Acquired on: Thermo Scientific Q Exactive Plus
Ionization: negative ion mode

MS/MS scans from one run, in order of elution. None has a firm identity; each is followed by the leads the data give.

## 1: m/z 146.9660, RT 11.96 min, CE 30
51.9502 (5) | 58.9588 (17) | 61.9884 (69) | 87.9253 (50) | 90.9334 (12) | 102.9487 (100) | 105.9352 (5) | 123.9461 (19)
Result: Likely inorganic or metal-containing ion. The spectrum may be mixed.

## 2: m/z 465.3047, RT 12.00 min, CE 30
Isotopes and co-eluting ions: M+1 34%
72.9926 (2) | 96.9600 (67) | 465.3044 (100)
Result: [M-H]- of C27H46O4S; a weak lead is cholesterol sulfate, CC(C)CCCC(C)C1CCC2C3CC=C4CC(OS(=O)(=O)O)CCC4(C)C3CCC12C or something close to it. Likely class: Steroids and steroid derivatives.
Chance of each structure for C27H46O4S [M-H]-: cholesterol sulfate, CC(C)CCCC(C)C1CCC2C3CC=C4CC(OS(=O)(=O)O)CCC4(C)C3CCC12C 0.48; 5a-cholest-7-en-3b-ol sulfate, CC(C)CCCC(C)C1CCC2C3=CCC4CC(OS(=O)(=O)O)CCC4(C)C3CCC21C 0.05; none of these 0.47

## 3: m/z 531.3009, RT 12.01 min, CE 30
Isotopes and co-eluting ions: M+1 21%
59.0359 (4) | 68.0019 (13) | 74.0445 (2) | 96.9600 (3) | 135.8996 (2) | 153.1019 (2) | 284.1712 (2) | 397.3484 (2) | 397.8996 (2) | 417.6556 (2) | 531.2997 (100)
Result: Best ion formula, uncertain: C27H47O8S-. A better scan would help confirm this.

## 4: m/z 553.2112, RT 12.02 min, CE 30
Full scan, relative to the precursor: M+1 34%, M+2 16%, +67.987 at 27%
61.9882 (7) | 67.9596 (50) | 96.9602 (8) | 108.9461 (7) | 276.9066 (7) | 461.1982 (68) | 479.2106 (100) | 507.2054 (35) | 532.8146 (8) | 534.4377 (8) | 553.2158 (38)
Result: Neutral losses: CH2O2 to 507.2054, C2H2O3 to 479.2106.

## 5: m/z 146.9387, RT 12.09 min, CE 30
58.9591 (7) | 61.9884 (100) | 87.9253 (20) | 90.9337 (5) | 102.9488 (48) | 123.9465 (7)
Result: Likely inorganic or metal-containing ion. The spectrum may be mixed.

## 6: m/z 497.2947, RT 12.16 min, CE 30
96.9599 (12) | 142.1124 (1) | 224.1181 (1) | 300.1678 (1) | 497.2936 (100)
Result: Best ion formula, uncertain: C27H45O6S-. Likely class: Steroids and steroid derivatives. The spectrum may be mixed.
Chance of each structure for C27H46O6S [M-H]-: CC(C)C(CCC(C)C1CCC2C3C(O)CC4CC(=O)CCC4(C)C3CCC12C)OS(=O)(=O)O (in silico) 0.07; CC(COS(=O)(=O)O)C(=O)CCC(C)C1CCC2C3C(O)CC4CCCCC4(C)C3CCC12C 0.06; CC(C)CCCC(CO)C1CCC2C3CC=C4C(O)C(OS(=O)(=O)O)CCC4(C)C3CCC12C 0.05; C=C(C)CCCC(COS(=O)(=O)O)C1CCC2C3CCC4C(O)C(O)CCC4(C)C3CCC12C 0.05; CC(C)CCCC(COS(=O)(=O)O)C1CCC2C3CC=C4C(O)C(O)CCC4(C)C3CCC12C 0.04; none of these 0.73

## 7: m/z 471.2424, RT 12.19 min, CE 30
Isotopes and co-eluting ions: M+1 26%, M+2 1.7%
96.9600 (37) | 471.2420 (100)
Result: Likely formula C24H40O7S ([M-H]-, ion C24H39O7S-).
Chance of each structure for C24H40O7S [M-H]-: Ursodeoxycholic acid 3-sulfate, CC(CCC(=O)O)C1CCC2C3C(O)CC4CC(OS(=O)(=O)O)CCC4(C)C3CCC12C 0.28; CC(CCC(=O)O)C1CCC2C3CCC4CC(O)(OS(=O)(=O)O)CCC4(C)C3CCC12C 0.08; Chenodeoxycholic acid sulfate, CC(CCC(=O)O)C1CCC2C3C(OS(=O)(=O)O)CC4CC(O)CCC4(C)C3CCC12C 0.08; CC(CCC(=O)O)C1CCC2C3CCC4CC(OS(=O)(=O)O)CCC4(C)C3CC(O)C12C 0.05; none of these 0.51

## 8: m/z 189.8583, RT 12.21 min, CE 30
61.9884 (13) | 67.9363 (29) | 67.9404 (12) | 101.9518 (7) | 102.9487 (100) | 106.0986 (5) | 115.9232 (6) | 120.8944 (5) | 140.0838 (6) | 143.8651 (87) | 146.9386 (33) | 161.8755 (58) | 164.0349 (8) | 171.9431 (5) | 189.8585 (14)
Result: Likely inorganic or metal-containing ion.

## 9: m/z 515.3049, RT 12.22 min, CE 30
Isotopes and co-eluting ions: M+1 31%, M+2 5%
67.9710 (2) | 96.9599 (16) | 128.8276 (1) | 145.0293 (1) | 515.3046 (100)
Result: Likely formula C27H48O7S ([M-H]-, ion C27H47O7S-). Likely class: Steroids and steroid derivatives. A better scan would help confirm this.
Chance of each structure for C27H48O7S [M-H]-: CC(CO)CCCC(C)C1CCC2C3C(O)CC4C(O)C(OS(=O)(=O)O)CCC4(C)C3CCC12C 0.12; CC(CCCC(C)C1CCC2C3C(O)CC4C(O)C(O)CCC4(C)C3CCC12C)COS(=O)(=O)O 0.09; CC(C)C(CCC(C)C1CC(O)C2C3CC(O)C4CC(O)CCC4(C)C3CCC12C)OS(=O)(=O)O 0.05; CC(CCCC(C)C1CCC2C1(C)CCC1C3(C)CCC(O)CC3CC(O)C12O)COS(=O)(=O)O 0.04; none of these 0.70

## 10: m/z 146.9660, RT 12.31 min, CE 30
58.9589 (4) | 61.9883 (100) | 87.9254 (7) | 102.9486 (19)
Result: Likely inorganic or metal-containing ion. A better scan would help confirm this.

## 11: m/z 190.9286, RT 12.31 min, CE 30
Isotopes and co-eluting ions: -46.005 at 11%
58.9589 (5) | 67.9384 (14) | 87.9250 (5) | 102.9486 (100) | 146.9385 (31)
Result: Likely inorganic or metal-containing ion.

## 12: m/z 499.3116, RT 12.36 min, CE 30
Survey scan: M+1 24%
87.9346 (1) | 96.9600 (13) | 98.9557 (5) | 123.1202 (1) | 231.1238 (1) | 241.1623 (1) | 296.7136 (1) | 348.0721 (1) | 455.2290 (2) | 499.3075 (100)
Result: Likely formula C27H48O6S ([M-H]-, ion C27H47O6S-). Likely class: Steroids and steroid derivatives. A better scan would help confirm this.
Chance of each structure for C27H48O6S [M-H]-: CC(C)CCCC(C)C1CCC2C3CC(O)C4(O)CC(OS(=O)(=O)O)CCC4(C)C3CCC12C 0.17; CC(C)C(CCC(C)C1CCC2C3C(O)CC4CC(O)CCC4(C)C3CCC12C)OS(=O)(=O)O 0.10; CC(CCC(O)(OS(=O)(=O)O)C(C)C)C1CCC2C3C(O)CC4CCCCC4(C)C3CCC12C 0.05; none of these 0.68

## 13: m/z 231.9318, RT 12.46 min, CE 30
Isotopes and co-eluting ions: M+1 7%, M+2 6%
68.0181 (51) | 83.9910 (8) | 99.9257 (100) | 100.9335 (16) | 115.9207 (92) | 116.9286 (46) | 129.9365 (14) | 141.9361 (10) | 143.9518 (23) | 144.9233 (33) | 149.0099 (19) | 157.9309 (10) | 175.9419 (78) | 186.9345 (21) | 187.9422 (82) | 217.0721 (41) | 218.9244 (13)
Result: Likely inorganic or metal-containing ion.

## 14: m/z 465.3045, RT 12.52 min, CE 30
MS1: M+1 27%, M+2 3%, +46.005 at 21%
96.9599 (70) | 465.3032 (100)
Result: [M-H]- of C27H46O4S; best candidate, uncertain: cholesterol sulfate, CC(C)CCCC(C)C1CCC2C3CC=C4CC(OS(=O)(=O)O)CCC4(C)C3CCC12C.
Chance of each structure for C27H46O4S [M-H]-: cholesterol sulfate, CC(C)CCCC(C)C1CCC2C3CC=C4CC(OS(=O)(=O)O)CCC4(C)C3CCC12C 0.60; 5a-cholest-7-en-3b-ol sulfate, CC(C)CCCC(C)C1CCC2C3=CCC4CC(OS(=O)(=O)O)CCC4(C)C3CCC21C 0.03; none of these 0.37

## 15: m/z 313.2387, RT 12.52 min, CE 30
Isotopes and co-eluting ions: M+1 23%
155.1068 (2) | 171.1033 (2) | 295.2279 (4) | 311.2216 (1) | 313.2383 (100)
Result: Neutral losses: H2O to 295.2279. [M-H]- of C18H34O4; a weak lead is 8-[3-(2-hydroxyoctyl)oxiran-2-yl]octanoic acid, CCCCCCC(O)CC1OC1CCCCCCCC(=O)O or something close to it. Likely class: Fatty Acyls.
Chance of each structure for C18H34O4 [M-H]-: 8-[3-(2-hydroxyoctyl)oxiran-2-yl]octanoic acid, CCCCCCC(O)CC1OC1CCCCCCCC(=O)O 0.26; 18-hydroxy-(9,10)-epoxy-octadecanoate, O=C(O)CCCCCCCC1OC1CCCCCCCCO 0.09; 8-hydroxy-8-(3-octyloxiran-2-yl)octanoic acid, CCCCCCCCC1OC1C(O)CCCCCCC(=O)O 0.04; 8-[3-(6-hydroxyoctyl)oxiran-2-yl]octanoic acid, CCC(O)CCCCCC1OC1CCCCCCCC(=O)O 0.04; none of these 0.57

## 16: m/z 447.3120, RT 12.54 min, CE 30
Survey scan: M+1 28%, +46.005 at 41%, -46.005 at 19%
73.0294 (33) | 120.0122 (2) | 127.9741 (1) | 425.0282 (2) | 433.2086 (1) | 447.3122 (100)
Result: Best ion formula, uncertain: C27H43O5-.

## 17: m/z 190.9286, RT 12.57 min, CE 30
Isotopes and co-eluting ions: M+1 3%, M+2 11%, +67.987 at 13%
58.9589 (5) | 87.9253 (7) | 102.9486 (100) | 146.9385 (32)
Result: Likely inorganic or metal-containing ion.

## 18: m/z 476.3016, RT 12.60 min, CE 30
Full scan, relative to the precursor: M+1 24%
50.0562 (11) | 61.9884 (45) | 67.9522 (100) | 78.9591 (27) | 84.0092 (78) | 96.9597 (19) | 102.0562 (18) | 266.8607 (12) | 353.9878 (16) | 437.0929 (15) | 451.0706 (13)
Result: Best ion formula, uncertain: C27H42NO6-. Another ion of the same compound would help confirm this.

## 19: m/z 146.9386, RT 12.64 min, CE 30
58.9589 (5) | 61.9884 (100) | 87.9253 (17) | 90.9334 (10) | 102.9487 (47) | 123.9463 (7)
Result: Likely inorganic or metal-containing ion. A better scan would help confirm this. The spectrum may be mixed.
